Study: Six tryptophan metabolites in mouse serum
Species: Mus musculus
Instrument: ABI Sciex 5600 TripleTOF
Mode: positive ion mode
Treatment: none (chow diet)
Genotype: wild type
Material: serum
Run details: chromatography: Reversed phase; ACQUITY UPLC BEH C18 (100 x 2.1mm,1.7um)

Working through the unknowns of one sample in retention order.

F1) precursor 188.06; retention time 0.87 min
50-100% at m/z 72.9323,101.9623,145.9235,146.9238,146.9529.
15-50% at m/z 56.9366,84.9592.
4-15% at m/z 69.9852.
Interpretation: Reads as inorganic or metal-containing ion. This scan alone may not settle the call.

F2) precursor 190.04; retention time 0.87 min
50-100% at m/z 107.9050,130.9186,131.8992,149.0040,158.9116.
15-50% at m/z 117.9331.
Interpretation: Reads as inorganic or metal-containing ion. This scan alone may not settle the call.

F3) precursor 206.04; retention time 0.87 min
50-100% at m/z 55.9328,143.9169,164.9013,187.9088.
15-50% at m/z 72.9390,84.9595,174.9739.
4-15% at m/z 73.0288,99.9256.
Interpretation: Reads as inorganic or metal-containing ion. This scan alone may not settle the call.

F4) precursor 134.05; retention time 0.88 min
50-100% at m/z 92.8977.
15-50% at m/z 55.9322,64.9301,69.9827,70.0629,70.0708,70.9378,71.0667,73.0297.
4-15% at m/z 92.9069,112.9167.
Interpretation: Reads as inorganic or metal-containing ion. This scan alone may not settle the call.

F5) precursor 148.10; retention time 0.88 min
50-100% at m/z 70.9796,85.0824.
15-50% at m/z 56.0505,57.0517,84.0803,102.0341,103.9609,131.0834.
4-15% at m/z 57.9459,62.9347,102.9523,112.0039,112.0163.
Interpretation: Reads as inorganic or metal-containing ion. This scan alone may not settle the call.

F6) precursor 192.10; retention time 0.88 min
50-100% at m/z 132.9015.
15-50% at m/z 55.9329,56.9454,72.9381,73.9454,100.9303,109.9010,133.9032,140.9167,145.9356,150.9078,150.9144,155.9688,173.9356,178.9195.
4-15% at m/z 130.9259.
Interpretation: Reads as inorganic or metal-containing ion.

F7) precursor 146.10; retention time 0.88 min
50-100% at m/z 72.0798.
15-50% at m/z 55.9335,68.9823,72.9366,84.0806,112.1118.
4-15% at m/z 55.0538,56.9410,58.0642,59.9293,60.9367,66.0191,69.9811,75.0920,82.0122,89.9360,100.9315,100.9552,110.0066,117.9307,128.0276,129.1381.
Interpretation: Reads as inorganic or metal-containing ion. This scan alone may not settle the call.

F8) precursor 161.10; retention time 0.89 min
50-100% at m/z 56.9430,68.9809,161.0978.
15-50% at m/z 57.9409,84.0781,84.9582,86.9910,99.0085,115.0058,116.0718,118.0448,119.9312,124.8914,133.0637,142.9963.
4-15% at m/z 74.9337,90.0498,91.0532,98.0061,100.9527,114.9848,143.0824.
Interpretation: Reads as inorganic or metal-containing ion. This scan alone may not settle the call.

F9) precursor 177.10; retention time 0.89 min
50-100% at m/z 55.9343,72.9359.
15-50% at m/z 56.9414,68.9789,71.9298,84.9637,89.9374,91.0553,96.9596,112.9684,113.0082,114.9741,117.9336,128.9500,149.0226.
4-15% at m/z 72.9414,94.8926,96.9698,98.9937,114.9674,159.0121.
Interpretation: Reads as inorganic or metal-containing ion. This scan alone may not settle the call.

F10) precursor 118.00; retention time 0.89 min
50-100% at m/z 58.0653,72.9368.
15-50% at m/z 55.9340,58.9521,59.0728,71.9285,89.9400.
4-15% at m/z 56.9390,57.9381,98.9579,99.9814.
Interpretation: Reads as inorganic or metal-containing ion.

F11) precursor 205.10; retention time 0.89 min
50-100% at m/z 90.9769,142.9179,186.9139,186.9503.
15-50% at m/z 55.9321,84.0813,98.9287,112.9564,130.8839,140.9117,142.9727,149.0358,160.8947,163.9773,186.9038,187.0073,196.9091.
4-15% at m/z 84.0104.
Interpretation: Reads as inorganic or metal-containing ion. This scan alone may not settle the call.

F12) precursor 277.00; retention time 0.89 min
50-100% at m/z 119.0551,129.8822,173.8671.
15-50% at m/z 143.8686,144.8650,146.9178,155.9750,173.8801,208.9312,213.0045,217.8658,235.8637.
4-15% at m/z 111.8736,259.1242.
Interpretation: Reads as inorganic or metal-containing ion. This scan alone may not settle the call.

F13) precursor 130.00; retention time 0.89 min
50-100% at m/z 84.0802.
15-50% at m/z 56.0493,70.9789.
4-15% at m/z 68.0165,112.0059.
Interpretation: Reads as inorganic or metal-containing ion. This scan alone may not settle the call.

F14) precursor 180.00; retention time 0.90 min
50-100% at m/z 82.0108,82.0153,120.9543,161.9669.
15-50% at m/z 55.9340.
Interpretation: Reads as inorganic or metal-containing ion. This scan alone may not settle the call.

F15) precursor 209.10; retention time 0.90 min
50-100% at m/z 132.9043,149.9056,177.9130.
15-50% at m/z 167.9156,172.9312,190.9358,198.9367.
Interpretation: Reads as inorganic or metal-containing ion.

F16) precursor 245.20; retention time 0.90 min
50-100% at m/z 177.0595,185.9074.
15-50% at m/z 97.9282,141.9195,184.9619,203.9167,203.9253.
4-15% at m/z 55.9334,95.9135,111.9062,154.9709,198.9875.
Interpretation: Reads as inorganic or metal-containing ion. This scan alone may not settle the call.
